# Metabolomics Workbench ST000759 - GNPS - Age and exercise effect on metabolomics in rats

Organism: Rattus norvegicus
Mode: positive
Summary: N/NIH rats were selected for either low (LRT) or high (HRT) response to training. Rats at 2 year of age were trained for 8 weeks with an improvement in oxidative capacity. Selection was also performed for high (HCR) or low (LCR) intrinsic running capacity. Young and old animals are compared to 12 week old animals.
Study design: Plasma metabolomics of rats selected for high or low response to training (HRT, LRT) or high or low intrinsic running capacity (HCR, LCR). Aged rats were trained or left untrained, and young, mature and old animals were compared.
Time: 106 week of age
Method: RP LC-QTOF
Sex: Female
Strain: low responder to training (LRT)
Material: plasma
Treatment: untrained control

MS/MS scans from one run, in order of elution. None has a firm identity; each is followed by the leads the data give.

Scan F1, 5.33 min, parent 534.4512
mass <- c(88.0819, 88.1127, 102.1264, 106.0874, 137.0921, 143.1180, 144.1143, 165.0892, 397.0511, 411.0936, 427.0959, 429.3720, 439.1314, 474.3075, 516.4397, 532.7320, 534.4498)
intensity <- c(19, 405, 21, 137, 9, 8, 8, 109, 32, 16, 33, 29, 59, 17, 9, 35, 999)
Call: Tentative formulas, best first: C33H60NO4+ 0.51. The first would be C33H59NO4 as [M+H]+. Assuming C33H60NO4+: fragment formulas: 429.3720 C29H49O2+, 106.0874 C4H12NO2+, 88.1127 C5H14N+.

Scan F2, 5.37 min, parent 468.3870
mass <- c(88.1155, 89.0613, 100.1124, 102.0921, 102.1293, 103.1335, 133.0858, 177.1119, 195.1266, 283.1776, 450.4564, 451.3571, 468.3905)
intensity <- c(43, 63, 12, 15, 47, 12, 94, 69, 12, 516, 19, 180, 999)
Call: Best ion formula, uncertain: C24H54NO7+. The call may need more than this one scan.

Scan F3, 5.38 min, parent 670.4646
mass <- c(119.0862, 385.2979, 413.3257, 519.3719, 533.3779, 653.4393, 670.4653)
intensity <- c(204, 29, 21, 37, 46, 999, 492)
label <- c("C9H11+", NA, NA, NA, NA, "C40H61O7+ (loss of NH3)", "C40H64NO7+ precursor")
Call: C40H64NO7+; most likely C40H60O7 as [M+NH4]+. No structure assigned.
Ranked candidates for C40H60O7 [M+NH4]+: CCCCCCCCCCCCCCCCCC(=O)OCC(O)C1OC(c2ccc(C)cc2)OC2COC(c3ccc(C)cc3)OC21: 30% | CCCCCCCCCCCCCCCCCC(=O)OCC(O)C1OC(c2ccc(C)c(C)c2)OC2COC(c3ccccc3)OC21 (in silico): 3% | CCCCCCCCCCCCCCCC(=O)OCC(O)C1OC(c2ccc(CC)cc2)OC2COC(c3ccc(CC)cc3)OC21 (in silico): 3% | not listed: 64%

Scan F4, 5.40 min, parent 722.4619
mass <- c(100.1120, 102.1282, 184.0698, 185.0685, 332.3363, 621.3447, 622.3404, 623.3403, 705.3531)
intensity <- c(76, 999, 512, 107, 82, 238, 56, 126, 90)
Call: Low-mass fragments fit 102.1282 C6H16N+, 100.1120 C6H14N+.

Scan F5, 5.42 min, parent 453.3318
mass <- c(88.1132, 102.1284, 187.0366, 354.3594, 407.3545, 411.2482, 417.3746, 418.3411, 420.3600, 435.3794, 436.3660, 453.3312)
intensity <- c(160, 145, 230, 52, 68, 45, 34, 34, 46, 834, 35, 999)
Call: Low-mass fragments fit 102.1284 C6H16N+, 88.1132 C5H14N+.

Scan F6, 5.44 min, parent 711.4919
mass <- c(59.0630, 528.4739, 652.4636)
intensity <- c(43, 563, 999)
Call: Best ion formula, uncertain: C42H67N2O7+. Another ion of the same compound would help confirm this.

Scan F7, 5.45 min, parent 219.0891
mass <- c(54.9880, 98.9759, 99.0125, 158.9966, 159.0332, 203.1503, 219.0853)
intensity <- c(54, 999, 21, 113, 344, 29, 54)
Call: Likely metal adduct ion.

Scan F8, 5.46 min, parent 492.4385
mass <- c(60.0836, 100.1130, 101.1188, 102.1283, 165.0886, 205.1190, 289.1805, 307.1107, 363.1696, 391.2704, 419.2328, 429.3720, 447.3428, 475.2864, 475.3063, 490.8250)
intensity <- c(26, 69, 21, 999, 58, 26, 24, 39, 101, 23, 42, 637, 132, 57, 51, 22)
label <- c(NA, NA, NA, NA, NA, NA, NA, NA, NA, NA, NA, "C29H49O2+ (loss of C2H9NO)", NA, NA, NA, NA)
Call: Best ion formula, uncertain: C31H58NO3+.

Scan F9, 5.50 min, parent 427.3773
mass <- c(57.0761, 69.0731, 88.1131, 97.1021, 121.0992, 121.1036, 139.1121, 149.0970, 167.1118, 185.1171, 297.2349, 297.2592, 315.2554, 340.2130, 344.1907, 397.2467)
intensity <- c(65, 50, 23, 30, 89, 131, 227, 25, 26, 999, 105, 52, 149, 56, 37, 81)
label <- c(NA, NA, NA, NA, NA, NA, "C9H15O+", NA, NA, "C10H17O3+", NA, NA, "C18H35O4+", NA, NA, NA)
Call: C26H51O4+; most likely C26H50O4 as [M+H]+. No structure assigned. Likely class: Fatty Acyls. A better scan would help confirm this.
Ranked candidates for C26H50O4 [M+H]+: bis (2ethylhexyl) sebacate, CCCCC(CC)COC(=O)CCCCCCCCC(=O)OCC(CC)CCCC: 6% | Dioctyl sebacate, CCCCCCCCOC(=O)CCCCCCCCC(=O)OCCCCCCCC: 5% | not listed: 89%

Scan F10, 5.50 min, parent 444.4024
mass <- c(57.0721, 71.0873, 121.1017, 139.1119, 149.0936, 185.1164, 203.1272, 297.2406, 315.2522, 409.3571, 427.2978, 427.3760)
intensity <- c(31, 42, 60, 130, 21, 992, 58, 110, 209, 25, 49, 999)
label <- c(NA, NA, "C9H13+", "C9H15O+", NA, "C10H17O3+", "C10H19O4+", NA, "C18H35O4+", NA, NA, NA)
Call: C26H54NO4+; most likely C26H50O4 as [M+NH4]+. No structure assigned.
Ranked candidates for C26H50O4 [M+NH4]+: Dioctyl sebacate, CCCCCCCCOC(=O)CCCCCCCCC(=O)OCCCCCCCC: 30% | bis (2ethylhexyl) sebacate, CCCCC(CC)COC(=O)CCCCCCCCC(=O)OCC(CC)CCCC: 9% | bis(6-methylheptyl) decanedioate, CC(C)CCCCCOC(=O)CCCCCCCCC(=O)OCCCCCC(C)C: 7% | not listed: 54%

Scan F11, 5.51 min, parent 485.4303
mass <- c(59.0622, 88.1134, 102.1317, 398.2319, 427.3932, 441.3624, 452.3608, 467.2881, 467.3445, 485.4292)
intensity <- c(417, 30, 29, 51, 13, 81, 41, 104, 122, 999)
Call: Best ion formula, uncertain: C28H57N2O4+. Another ion of the same compound would help confirm this.

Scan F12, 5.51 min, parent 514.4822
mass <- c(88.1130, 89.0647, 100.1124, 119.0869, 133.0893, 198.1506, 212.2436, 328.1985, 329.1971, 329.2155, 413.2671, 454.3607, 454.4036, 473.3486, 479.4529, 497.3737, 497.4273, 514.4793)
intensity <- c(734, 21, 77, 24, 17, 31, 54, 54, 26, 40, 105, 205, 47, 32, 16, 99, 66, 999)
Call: Low-mass fragments fit 100.1124 C6H14N+, 88.1130 C5H14N+. Tentative formulas, best first: C31H64NO4+ 0.28.

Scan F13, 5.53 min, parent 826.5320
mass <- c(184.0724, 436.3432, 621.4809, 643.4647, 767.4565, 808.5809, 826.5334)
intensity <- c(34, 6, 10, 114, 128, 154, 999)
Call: Composition C46H78NNaO8P+; not identified further. Another ion of the same compound would help confirm this.

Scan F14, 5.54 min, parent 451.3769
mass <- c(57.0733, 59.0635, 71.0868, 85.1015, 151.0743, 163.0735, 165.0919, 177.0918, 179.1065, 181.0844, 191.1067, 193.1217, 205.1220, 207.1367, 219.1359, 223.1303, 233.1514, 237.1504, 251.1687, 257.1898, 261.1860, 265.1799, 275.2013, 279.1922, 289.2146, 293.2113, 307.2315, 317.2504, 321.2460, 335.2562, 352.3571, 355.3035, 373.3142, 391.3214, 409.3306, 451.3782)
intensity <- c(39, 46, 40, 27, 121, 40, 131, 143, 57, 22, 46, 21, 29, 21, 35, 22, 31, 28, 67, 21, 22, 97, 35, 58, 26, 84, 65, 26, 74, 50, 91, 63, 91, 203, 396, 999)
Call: Tentative formulas, best first: C28H51O4+ 0.53. The first would be C28H50O4 as [M+H]+. Assuming C28H51O4+: peaks explained: 409.3306 C25H45O4+, 391.3214 C25H43O3+, 293.2113 C18H29O3+, 265.1799 C16H25O3+, 237.1504 C14H21O3+, 205.1220 C13H17O2+, 193.1217 C12H17O2+, 191.1067 C12H15O2+, 179.1065 C11H15O2+, 177.0918 C11H13O2+, 165.0919 C10H13O2+, 85.1015 C6H13+.

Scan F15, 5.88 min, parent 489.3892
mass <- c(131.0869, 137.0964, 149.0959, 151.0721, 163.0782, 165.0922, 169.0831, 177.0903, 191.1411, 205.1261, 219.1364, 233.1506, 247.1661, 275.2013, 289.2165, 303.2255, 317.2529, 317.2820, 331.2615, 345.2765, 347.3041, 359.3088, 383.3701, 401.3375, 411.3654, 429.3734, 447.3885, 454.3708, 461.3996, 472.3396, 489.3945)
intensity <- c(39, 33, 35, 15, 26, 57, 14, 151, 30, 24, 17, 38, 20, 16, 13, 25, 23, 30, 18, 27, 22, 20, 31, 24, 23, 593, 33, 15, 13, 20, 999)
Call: Neutral losses: C2H4O2 to 429.3734. Low-mass fragments fit 165.0922 C10H13O2+.

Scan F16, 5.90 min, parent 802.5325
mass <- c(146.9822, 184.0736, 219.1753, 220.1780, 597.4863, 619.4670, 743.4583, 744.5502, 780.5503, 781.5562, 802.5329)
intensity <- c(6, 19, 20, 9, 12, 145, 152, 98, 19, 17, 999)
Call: Best ion formula, uncertain: C44H78NNaO8P+.
